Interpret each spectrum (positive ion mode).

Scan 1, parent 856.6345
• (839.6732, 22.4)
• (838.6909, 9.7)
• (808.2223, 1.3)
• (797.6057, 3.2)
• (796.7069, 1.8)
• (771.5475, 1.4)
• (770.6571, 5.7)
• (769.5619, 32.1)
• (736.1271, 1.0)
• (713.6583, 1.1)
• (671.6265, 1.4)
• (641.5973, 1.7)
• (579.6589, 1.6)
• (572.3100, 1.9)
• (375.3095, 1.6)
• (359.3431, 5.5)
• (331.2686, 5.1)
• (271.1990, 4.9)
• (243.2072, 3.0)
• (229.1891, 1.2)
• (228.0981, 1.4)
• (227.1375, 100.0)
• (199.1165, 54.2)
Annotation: Tentative composition C44H90NO14+. A better scan would help confirm this. Some main peaks are unassigned, so the spectrum may be mixed. Retention time: 1857 s.

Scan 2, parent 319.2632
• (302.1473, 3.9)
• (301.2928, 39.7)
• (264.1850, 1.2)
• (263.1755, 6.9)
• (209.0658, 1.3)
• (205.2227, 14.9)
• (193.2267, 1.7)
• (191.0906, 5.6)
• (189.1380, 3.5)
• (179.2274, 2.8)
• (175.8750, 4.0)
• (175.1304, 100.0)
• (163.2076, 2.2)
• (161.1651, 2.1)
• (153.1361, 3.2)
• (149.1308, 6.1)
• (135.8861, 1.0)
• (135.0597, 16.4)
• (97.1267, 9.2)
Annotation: Tentative composition C21H35O2+. A better scan would help confirm this. Some main peaks are unassigned, so the spectrum may be mixed. Retention time: 1868 s.

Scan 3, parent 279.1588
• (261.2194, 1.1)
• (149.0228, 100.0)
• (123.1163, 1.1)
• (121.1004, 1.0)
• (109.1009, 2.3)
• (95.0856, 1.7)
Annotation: [M+H]+ of C16H22O4; a weak lead is Dibutyl phthalate, CCCCOC(=O)c1ccccc1C(=O)OCCCC or something close to it. Likely class: Benzene and substituted derivatives. Estimated probability 0.52. Retention time: 1868 s.
Fragment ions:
- m/z 149.0228 C8H5O3+
Structure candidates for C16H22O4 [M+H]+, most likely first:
- Dibutyl phthalate, CCCCOC(=O)c1ccccc1C(=O)OCCCC: 0.52
- Diisobutyl phthalate, CC(C)COC(=O)c1ccccc1C(=O)OCC(C)C: 0.07
- MEHP, CCCCC(CC)COC(=O)c1ccccc1C(=O)O: 0.05
- other: 0.36

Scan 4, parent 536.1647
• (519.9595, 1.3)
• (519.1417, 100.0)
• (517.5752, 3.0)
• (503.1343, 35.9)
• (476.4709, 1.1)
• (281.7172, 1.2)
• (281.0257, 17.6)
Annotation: Reads as siloxane background ion. A better scan would help confirm this. Estimated probability 0.93. Retention time: 1879 s.

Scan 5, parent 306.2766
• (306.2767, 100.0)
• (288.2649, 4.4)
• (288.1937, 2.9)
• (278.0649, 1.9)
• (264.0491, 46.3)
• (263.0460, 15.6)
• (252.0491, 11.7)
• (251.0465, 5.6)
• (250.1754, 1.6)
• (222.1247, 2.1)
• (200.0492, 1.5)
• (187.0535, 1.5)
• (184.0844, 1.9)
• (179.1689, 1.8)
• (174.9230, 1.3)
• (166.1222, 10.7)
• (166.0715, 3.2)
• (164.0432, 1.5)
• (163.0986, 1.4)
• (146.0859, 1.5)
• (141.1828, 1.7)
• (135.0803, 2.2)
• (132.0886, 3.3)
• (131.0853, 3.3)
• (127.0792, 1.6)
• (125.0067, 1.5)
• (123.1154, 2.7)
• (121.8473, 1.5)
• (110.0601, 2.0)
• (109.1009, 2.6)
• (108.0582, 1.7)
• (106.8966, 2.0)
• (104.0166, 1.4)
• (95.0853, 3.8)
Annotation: Fragments with one fitting formula: 95.0853 C7H11+. Retention time: 1881 s.

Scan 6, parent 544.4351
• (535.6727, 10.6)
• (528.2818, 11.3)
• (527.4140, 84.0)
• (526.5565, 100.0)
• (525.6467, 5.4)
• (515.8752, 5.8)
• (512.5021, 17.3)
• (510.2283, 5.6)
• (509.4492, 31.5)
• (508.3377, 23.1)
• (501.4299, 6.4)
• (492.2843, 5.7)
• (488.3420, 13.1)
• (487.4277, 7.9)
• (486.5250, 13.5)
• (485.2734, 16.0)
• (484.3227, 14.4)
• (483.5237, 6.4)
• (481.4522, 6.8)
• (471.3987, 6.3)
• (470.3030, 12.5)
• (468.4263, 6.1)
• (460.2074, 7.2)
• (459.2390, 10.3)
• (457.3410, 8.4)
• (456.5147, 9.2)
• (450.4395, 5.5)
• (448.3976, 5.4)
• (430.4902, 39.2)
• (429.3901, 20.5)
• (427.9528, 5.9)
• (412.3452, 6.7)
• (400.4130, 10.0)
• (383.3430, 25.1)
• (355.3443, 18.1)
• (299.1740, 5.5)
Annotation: Tentative composition C34H58NO4+. A better scan would help confirm this. Retention time: 1895 s.

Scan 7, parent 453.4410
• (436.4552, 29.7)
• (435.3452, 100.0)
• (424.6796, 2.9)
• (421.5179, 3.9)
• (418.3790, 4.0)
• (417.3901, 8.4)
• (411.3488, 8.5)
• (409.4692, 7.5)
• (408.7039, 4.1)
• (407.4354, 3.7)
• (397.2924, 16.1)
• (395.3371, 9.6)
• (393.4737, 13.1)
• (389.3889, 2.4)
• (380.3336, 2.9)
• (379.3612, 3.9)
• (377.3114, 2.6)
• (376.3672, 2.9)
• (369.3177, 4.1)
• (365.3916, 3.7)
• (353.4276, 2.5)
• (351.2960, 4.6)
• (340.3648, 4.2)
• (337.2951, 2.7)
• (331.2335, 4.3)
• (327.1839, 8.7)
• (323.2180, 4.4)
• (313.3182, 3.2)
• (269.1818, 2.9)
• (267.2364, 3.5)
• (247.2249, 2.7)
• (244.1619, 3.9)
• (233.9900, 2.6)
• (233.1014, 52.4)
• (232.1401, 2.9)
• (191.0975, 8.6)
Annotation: Tentative composition C28H57N2O2+. This ion alone may not settle the call. Some main peaks are unassigned, so the spectrum may be mixed. Retention time: 1898 s.

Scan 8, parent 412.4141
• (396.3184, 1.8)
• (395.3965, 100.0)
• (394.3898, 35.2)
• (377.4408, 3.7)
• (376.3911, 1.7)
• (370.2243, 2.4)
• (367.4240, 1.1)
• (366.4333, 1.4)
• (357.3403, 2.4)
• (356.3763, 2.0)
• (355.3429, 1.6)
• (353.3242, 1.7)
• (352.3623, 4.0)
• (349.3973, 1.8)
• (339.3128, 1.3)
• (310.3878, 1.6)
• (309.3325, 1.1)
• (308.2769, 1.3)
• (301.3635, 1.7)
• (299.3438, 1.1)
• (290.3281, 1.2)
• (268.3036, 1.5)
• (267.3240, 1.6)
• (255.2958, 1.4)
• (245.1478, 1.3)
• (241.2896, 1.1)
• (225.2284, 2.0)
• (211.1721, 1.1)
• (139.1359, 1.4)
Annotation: Tentative composition C26H54NO2+. Some main peaks are unassigned, so the spectrum may be mixed. Retention time: 1899 s.

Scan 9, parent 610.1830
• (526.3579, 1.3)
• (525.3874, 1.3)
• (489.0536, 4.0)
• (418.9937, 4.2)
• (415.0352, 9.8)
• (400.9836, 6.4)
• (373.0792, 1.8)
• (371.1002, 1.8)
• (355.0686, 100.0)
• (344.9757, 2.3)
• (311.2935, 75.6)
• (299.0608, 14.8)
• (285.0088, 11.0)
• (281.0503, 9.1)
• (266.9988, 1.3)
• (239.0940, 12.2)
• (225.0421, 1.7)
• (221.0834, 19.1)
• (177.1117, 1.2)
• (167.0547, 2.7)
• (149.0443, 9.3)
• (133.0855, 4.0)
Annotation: Reads as siloxane background ion. Estimated probability 0.95. Retention time: 1905 s.

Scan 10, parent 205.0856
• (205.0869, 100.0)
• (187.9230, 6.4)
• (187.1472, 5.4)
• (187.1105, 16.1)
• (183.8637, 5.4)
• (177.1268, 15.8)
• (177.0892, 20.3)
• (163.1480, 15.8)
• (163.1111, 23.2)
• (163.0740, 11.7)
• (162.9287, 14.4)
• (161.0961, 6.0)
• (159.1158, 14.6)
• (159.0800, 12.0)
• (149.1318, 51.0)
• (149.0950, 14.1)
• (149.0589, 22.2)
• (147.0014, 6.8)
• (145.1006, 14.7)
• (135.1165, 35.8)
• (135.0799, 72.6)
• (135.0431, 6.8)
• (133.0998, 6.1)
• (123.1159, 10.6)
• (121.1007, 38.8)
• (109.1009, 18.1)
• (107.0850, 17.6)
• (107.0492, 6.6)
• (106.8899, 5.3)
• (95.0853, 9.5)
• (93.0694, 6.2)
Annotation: The ion is C12H13O3+. Retention time: 1911 s.

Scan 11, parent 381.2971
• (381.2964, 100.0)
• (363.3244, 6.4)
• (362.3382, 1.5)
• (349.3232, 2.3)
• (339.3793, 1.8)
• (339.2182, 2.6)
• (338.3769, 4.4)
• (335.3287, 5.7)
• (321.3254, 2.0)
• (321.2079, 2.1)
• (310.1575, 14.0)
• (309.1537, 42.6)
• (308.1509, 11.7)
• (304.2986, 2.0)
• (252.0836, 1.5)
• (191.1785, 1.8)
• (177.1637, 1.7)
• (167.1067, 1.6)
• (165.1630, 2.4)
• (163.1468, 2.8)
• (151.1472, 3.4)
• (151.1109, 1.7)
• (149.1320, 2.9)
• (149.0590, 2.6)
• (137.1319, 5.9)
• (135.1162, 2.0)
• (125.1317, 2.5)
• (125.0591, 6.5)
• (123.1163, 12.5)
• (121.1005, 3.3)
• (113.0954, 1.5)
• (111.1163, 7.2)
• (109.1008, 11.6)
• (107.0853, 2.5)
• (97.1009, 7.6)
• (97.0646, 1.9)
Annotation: Tentative composition C21H42NaO4+. A better scan would help confirm this. Retention time: 1933 s.

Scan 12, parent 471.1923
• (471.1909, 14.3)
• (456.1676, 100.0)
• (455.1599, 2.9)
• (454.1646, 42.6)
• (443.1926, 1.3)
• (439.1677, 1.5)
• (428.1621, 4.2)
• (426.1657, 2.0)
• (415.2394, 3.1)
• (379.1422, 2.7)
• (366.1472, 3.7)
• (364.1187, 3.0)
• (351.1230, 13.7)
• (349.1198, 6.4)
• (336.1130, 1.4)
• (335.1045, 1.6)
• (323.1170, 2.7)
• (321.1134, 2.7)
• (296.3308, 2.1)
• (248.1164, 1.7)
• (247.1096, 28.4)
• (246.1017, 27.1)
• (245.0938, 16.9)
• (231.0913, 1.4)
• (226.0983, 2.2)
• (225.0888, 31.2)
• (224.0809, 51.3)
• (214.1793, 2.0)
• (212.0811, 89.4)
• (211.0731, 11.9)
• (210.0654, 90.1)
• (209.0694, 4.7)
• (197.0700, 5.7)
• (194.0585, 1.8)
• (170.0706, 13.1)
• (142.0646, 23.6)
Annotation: Losses from the precursor: NH3 to 454.1646. Fragments with one fitting formula: 142.0646 C10H8N+. Retention time: 1934 s.

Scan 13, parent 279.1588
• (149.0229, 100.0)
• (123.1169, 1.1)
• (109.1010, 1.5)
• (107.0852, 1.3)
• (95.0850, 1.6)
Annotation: [M+H]+ of C16H22O4; a weak lead is Dibutyl phthalate, CCCCOC(=O)c1ccccc1C(=O)OCCCC or something close to it. Estimated probability 0.52. Retention time: 1938 s.
Fragment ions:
- m/z 149.0229 C8H5O3+
Structure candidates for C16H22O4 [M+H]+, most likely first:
- Dibutyl phthalate, CCCCOC(=O)c1ccccc1C(=O)OCCCC: 0.52
- Diisobutyl phthalate, CC(C)COC(=O)c1ccccc1C(=O)OCC(C)C: 0.07
- MEHP, CCCCC(CC)COC(=O)c1ccccc1C(=O)O: 0.05
- other: 0.36

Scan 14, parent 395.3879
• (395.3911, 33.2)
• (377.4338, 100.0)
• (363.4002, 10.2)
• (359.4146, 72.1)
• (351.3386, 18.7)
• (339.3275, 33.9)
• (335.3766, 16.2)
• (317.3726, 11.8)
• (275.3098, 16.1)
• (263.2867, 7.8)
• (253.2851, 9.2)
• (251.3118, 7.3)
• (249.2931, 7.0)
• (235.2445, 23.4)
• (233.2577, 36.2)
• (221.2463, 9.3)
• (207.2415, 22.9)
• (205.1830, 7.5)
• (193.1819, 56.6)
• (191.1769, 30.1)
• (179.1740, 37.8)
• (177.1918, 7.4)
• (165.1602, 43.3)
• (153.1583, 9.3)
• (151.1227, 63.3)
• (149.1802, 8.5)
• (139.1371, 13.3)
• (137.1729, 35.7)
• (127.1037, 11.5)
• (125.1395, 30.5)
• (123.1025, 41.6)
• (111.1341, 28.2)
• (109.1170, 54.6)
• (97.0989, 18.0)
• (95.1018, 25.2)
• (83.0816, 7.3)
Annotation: The ion is C26H51O2+. A better scan would help confirm this. Some main peaks are unassigned, so the spectrum may be mixed. Retention time: 1941 s.

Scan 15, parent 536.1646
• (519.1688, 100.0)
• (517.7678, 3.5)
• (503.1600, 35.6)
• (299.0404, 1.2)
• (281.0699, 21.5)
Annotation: Reads as siloxane background ion. A better scan would help confirm this. Estimated probability 0.93. Retention time: 1942 s.

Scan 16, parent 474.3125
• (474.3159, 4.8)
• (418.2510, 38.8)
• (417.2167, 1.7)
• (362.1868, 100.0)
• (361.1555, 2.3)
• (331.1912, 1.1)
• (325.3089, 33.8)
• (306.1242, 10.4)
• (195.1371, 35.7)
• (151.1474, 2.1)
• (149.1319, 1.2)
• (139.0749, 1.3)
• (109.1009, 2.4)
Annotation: Candidate ion formulas, none certain: C28H45NO3P+ 0.14. Losses from the precursor: C4H8 to 418.2510. Retention time: 1956 s.

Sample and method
Sample origin: Homo sapiens
Acquired on: LTQ Orbitrap Velos
Study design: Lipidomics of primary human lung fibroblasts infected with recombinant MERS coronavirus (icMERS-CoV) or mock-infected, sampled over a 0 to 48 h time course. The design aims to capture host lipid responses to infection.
Treatment: mock infection (control)
Material: primary lung fibroblasts
Method: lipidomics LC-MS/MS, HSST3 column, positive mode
Time: 0 h
Data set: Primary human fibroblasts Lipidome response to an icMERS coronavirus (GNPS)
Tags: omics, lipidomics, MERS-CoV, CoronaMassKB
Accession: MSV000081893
